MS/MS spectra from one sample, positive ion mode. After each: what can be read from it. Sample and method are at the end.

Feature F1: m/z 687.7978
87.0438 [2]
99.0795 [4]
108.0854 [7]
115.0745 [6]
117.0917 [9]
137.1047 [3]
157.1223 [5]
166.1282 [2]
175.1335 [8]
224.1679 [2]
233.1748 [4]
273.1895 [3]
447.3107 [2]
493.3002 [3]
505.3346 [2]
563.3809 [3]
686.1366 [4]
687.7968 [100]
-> Small ions: 157.1223 C9H17O2+, 87.0438 C4H7O2+. RT = 9.0 min

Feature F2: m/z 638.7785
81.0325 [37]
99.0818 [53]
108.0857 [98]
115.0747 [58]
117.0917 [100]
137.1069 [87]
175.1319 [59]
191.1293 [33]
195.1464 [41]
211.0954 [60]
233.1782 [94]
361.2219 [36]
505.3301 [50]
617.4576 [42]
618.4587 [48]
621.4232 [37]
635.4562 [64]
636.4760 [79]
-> Small ions: 137.1069 C8H13N2+. RT = 8.8 min

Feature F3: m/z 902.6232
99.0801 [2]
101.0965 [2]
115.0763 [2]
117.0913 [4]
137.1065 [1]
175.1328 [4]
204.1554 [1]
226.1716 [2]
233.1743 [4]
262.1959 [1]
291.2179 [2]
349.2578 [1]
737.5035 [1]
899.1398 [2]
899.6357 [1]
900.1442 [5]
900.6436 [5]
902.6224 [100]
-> Small ions: 137.1065 C8H13N2+, 117.0913 C6H13O2+, 101.0965 C6H13O+, 99.0801 C6H11O+. RT = 9.0 min

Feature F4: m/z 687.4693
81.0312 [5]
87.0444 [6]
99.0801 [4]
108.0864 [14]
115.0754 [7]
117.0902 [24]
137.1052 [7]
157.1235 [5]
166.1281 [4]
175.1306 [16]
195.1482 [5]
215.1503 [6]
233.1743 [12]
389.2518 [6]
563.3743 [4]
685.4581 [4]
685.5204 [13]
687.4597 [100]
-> Small ions: 115.0754 C6H11O2+, 99.0801 C6H11O+, 87.0444 C4H7O2+. RT = 8.9 min

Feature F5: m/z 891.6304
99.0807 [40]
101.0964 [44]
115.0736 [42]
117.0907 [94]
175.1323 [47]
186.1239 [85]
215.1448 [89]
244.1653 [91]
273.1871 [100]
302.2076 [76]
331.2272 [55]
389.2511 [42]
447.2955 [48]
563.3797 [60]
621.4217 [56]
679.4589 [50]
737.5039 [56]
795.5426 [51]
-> Small ions: 117.0907 C6H13O2+, 101.0964 C6H13O+, 99.0807 C6H11O+. RT = 9.0 min

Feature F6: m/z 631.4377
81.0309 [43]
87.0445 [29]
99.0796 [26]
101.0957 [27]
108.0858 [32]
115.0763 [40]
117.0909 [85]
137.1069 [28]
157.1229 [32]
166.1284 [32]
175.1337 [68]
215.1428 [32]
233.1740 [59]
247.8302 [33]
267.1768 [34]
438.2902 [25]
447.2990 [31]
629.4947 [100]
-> Small ions: 137.1069 C8H13N2+, 117.0909 C6H13O2+, 101.0957 C6H13O+, 87.0445 C4H7O2+. RT = 8.9 min

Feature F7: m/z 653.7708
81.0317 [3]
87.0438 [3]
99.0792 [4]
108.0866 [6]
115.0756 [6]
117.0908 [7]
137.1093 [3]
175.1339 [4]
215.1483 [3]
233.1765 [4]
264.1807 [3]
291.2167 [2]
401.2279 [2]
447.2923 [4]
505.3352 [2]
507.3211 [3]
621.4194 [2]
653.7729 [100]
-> Small ions: 117.0908 C6H13O2+, 115.0756 C6H11O2+, 87.0438 C4H7O2+. RT = 8.9 min

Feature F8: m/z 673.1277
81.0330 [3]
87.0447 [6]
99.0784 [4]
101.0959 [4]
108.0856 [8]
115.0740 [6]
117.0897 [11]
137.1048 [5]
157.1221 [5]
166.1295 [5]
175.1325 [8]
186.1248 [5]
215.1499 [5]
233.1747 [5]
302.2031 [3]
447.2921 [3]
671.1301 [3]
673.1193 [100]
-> Small ions: 157.1221 C9H17O2+, 101.0959 C6H13O+. RT = 9.0 min

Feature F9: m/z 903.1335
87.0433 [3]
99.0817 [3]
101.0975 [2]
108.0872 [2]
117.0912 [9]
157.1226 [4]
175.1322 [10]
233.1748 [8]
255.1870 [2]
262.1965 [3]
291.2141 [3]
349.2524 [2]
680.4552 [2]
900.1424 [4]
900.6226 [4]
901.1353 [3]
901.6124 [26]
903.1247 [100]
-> Small ions: 157.1226 C9H17O2+, 117.0912 C6H13O2+, 87.0433 C4H7O2+. RT = 9.0 min

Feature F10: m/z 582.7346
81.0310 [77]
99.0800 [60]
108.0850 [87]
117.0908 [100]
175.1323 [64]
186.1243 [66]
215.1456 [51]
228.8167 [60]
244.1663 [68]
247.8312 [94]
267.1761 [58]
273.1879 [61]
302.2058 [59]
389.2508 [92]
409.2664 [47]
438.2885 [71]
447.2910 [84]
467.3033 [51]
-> Small ions: 117.0908 C6H13O2+. RT = 8.8 min

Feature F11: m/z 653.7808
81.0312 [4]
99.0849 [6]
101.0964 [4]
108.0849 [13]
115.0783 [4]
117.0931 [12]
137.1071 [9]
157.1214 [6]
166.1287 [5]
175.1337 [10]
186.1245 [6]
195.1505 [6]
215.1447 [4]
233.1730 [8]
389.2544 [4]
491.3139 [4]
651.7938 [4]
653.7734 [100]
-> Small ions: 137.1071 C8H13N2+, 101.0964 C6H13O+. RT = 8.8 min

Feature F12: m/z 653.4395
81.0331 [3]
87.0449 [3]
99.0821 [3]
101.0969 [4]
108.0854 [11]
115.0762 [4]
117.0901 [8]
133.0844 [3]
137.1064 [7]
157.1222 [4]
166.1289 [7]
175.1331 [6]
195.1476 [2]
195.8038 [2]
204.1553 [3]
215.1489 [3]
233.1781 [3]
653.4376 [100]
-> Small ions: 157.1222 C9H17O2+, 137.1064 C8H13N2+, 81.0331 C5H5O+. RT = 8.8 min

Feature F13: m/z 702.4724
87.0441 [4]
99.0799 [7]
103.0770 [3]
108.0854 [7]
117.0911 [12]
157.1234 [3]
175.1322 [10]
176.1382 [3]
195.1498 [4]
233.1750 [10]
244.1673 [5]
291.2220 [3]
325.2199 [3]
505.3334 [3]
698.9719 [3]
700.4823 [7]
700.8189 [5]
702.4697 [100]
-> Small ions: 117.0911 C6H13O2+, 87.0441 C4H7O2+. RT = 8.9 min

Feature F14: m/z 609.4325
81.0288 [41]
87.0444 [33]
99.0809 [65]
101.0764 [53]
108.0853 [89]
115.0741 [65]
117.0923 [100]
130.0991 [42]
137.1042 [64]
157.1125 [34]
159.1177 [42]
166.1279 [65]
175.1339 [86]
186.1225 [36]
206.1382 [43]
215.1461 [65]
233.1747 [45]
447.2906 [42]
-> Small ions: 99.0809 C6H11O+, 87.0444 C4H7O2+. RT = 8.9 min

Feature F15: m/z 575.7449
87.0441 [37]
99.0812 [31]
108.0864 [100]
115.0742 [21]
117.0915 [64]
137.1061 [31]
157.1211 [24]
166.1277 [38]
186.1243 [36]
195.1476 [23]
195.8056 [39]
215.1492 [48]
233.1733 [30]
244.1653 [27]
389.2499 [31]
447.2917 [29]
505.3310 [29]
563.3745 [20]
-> Small ions: 117.0915 C6H13O2+, 87.0441 C4H7O2+. RT = 8.8 min

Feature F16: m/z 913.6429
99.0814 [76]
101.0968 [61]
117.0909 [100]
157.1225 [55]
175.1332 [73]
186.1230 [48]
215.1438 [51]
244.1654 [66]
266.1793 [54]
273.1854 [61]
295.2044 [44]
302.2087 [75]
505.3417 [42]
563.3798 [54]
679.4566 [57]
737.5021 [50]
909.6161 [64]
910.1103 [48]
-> Small ions: 157.1225 C9H17O2+, 117.0909 C6H13O2+. RT = 8.9 min

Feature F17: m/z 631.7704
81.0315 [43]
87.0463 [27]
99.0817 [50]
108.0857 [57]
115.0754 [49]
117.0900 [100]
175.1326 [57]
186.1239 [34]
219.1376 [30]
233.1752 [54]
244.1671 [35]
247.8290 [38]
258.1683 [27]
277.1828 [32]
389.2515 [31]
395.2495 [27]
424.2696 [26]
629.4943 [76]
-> Small ions: 115.0754 C6H11O2+. RT = 8.9 min

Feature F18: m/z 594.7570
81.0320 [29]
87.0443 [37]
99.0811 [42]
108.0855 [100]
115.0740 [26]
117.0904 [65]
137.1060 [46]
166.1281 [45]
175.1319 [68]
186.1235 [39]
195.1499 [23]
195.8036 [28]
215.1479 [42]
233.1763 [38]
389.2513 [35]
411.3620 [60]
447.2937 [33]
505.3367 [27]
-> Small ions: 87.0443 C4H7O2+. RT = 9.0 min

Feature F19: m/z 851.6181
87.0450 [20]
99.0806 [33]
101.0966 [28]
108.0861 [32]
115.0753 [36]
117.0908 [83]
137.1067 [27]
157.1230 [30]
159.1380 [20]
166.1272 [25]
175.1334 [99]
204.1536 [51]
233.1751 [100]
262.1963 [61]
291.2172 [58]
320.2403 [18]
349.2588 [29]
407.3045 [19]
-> Small ions: 159.1380 C9H19O2+, 137.1067 C8H13N2+, 117.0908 C6H13O2+, 115.0753 C6H11O2+, 101.0966 C6H13O+, 99.0806 C6H11O+. RT = 8.8 min

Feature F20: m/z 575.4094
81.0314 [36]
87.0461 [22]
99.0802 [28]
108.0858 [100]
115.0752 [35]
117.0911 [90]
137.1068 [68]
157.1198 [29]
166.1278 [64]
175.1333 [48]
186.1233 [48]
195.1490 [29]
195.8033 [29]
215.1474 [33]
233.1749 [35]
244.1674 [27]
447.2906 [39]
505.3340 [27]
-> Small ions: 137.1068 C8H13N2+, 117.0911 C6H13O2+, 115.0752 C6H11O2+, 99.0802 C6H11O+. RT = 8.8 min

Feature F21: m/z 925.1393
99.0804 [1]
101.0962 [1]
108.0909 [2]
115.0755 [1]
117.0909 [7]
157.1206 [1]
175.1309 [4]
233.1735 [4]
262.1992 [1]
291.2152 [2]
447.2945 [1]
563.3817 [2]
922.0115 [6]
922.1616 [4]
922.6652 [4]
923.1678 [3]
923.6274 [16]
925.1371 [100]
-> Small ions: 117.0909 C6H13O2+, 115.0755 C6H11O2+, 101.0962 C6H13O+, 99.0804 C6H11O+. RT = 8.9 min

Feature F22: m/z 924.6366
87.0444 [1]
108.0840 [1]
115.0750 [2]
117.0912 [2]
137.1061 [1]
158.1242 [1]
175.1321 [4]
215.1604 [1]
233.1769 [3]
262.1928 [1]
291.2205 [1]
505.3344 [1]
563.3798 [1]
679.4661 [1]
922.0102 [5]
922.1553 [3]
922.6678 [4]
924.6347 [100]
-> Small ions: 117.0912 C6H13O2+, 115.0750 C6H11O2+, 87.0444 C4H7O2+. RT = 8.9 min

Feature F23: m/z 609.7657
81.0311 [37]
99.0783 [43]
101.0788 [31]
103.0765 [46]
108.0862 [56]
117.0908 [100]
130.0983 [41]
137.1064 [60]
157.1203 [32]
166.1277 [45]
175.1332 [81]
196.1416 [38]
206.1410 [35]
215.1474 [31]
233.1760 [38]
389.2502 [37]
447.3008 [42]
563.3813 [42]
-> Small ions: 137.1064 C8H13N2+, 117.0908 C6H13O2+. RT = 8.9 min

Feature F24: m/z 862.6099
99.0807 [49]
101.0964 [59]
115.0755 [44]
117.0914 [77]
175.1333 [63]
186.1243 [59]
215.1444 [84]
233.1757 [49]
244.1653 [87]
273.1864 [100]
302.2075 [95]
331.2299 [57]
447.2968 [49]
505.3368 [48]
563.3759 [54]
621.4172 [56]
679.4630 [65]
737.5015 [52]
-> Small ions: 117.0914 C6H13O2+, 115.0755 C6H11O2+, 101.0964 C6H13O+, 99.0807 C6H11O+. RT = 8.8 min

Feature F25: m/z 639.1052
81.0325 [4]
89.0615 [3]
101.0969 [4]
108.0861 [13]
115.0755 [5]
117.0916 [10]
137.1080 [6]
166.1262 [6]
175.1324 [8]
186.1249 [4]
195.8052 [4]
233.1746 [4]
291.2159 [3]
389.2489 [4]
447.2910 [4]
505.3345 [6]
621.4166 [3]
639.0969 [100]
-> Small ions: 115.0755 C6H11O2+. RT = 8.8 min
